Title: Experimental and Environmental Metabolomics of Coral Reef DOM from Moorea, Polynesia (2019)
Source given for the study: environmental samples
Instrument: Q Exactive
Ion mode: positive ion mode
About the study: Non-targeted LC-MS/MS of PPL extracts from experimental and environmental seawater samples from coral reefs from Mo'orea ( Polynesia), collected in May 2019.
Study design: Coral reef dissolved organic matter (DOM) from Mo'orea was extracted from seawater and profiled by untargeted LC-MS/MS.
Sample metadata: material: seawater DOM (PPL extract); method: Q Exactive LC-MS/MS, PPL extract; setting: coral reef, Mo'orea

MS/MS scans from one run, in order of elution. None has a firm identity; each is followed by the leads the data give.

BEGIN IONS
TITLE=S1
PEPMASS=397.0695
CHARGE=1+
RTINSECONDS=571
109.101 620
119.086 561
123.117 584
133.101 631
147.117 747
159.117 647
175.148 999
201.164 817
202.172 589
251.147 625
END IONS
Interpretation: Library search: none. Tentative formulas, best first: C16H22BrN4OS+, score 0.13. Low-mass fragments fit 159.117 C12H15+, 147.117 C11H15+, 133.101 C10H13+, 123.117 C9H15+, 119.086 C9H11+, 109.101 C8H13+.

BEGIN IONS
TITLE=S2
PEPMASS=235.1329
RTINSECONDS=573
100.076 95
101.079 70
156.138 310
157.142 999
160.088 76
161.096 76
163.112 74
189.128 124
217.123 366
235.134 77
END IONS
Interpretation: C14H19O3+; most likely C14H18O3 as [M+H]+. No structure assigned. Much of the strong signal is not assigned to this ion.

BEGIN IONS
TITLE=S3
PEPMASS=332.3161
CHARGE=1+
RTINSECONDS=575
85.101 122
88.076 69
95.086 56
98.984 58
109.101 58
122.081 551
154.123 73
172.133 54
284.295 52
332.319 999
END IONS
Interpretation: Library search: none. Tentative formulas, best first: C19H42NO3+, score 0.73. If C19H42NO3+: fragment formulas: 284.295 C18H38NO+, 172.133 C9H18NO2+, 154.123 C9H16NO+, 122.081 C4H12NO3+, 109.101 C8H13+, 95.086 C7H11+, 88.076 C4H10NO+, 85.101 C6H13+.
